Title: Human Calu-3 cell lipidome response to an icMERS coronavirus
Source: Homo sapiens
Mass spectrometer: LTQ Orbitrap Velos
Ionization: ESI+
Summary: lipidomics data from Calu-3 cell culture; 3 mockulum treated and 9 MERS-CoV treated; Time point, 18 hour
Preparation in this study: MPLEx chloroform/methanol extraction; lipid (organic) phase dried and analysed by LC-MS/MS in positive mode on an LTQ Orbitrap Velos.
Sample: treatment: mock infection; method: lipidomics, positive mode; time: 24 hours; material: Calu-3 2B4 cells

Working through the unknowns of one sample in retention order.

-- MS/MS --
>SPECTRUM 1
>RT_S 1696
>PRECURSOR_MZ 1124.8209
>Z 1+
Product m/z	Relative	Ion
97.1009	12	C7H13+
111.1158	5	C8H15+
113.0619	5
117.0908	24	C6H13O2+
131.0700	7	C6H11O3+
133.0856	100	C6H13O3+
177.1117	25	C8H17O4+
353.0988	4
702.3159	4
730.6721	4
-> Best ion formula, uncertain: C56H118NO20+.
Candidates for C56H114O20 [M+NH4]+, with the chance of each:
CCCCCCCCCCCCCCCCCCOCCOCCOCCOCCOCCOCCOCCOCCOCCOCCOCCOCCOCCOCCOCCOCCOCCOCCOCCO, p=45%
other, p=55%

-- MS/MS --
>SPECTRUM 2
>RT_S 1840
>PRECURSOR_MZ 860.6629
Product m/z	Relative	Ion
97.1006	11	C7H13+
111.1167	7	C8H15+
117.0906	12	C6H13O2+
131.0700	6	C6H11O3+
133.0856	100	C6H13O3+
175.0959	4
177.1117	30	C8H17O4+
184.0726	9
207.9960	6
773.5109	5
-> Tentatively CCCCCCCCCCCCCCCCCCOCCOCCOCCOCCOCCOCCOCCOCCOCCOCCOCCOCCOCCO or a related isomer (C44H90O14, [M+NH4]+).
Candidates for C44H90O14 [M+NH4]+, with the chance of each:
CCCCCCCCCCCCCCCCCCOCCOCCOCCOCCOCCOCCOCCOCCOCCOCCOCCOCCOCCO, p=53%
other, p=47%

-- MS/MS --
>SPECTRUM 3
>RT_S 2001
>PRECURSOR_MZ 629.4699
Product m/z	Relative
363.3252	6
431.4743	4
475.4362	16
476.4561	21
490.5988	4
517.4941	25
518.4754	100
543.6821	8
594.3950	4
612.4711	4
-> Best ion formula, uncertain: C34H65N2O8+. This ion alone may not settle the call.

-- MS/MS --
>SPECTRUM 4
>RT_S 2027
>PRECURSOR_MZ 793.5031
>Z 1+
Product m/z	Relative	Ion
184.0728	1	C9H12O4+•
481.2755	11	C24H42NaO8+
482.2794	1
535.3223	7	C28H48NaO8+
536.3251	1
681.3788	2	C34H58NaO12+
793.5037	100	precursor
-> Likely formula C42H74O12 ([M+Na]+, ion C42H74NaO12+).
Candidates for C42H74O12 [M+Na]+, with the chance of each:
CCCCC(CC)COC(=O)CCCCC(=O)OCC(C)COC(=O)CCCCC(=O)OCC(C)COC(=O)CCCCC(=O)OCC(CC)CCCC (in silico), p=10%
other, p=90%

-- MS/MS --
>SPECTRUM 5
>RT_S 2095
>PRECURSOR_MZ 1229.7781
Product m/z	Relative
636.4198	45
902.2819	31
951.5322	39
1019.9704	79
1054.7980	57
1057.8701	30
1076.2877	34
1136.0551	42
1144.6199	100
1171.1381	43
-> Best ion formula, uncertain: C65H109N6O16+. This ion alone may not settle the call. Some main peaks are unassigned, so the spectrum may be mixed.

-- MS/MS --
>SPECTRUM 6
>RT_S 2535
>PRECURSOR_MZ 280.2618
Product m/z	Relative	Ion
95.0849	20	C7H11+
109.1007	20	C8H13+
123.1163	15	C9H15+
147.1164	11	C11H15+
149.1322	11	C11H17+
161.1320	12
165.1632	12	C12H21+
245.2256	75	C18H29+ (H2O + NH3 lost)
263.2361	99	C18H31O+ (NH3 lost)
280.2625	100	precursor
-> Tentatively the lipid FA 18:2 amide (C18H33NO, [M+H]+).

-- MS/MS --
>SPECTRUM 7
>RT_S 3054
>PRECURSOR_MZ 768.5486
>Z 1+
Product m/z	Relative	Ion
184.0152	100	C7H7NO3P+
361.3228	4
585.6045	5
627.6209	8
708.5779	5
709.5988	23
750.5158	4
-> Likely formula C43H78NO8P ([M+H]+, ion C43H79NO8P+).

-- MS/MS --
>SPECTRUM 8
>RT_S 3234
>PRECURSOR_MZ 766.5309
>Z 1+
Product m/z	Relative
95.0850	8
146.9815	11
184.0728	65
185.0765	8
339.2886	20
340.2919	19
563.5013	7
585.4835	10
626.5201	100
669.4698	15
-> Fragments with one fitting formula: 95.0850 C7H11+.

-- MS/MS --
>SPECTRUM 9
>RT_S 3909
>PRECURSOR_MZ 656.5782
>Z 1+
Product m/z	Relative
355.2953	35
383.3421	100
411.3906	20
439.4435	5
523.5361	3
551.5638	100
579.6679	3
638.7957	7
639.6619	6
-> The ion is C39H78NO6+. A better scan would help confirm this.

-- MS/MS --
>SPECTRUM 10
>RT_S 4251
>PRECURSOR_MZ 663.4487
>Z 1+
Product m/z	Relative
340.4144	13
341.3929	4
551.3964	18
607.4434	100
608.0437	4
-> The ion is C42H64O4P+. A better scan would help confirm this. Some main peaks are unassigned, so the spectrum may be mixed.

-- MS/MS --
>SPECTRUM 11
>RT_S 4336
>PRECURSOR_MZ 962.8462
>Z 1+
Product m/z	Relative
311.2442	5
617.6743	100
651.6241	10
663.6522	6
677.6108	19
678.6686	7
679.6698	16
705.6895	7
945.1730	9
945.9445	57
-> Best ion formula, uncertain: C63H112NO5+. This ion alone may not settle the call.

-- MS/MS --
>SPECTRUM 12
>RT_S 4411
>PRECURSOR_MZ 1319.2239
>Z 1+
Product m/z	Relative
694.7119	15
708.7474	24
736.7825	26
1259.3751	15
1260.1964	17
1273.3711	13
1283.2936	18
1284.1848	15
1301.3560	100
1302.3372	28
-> Best ion formula, uncertain: C90H160NO4+. This ion alone may not settle the call.

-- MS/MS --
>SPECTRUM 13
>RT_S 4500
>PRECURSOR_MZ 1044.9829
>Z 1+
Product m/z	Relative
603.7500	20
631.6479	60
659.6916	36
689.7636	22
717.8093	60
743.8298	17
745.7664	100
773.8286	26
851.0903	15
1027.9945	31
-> Best ion formula, uncertain: C67H130NO6+.

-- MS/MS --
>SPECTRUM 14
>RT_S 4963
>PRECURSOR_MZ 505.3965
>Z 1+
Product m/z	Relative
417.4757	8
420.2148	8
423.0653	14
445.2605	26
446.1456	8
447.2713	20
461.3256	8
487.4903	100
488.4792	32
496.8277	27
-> Best ion formula, uncertain: C30H53N2O4+. A better scan would help confirm this. Some main peaks are unassigned, so the spectrum may be mixed.
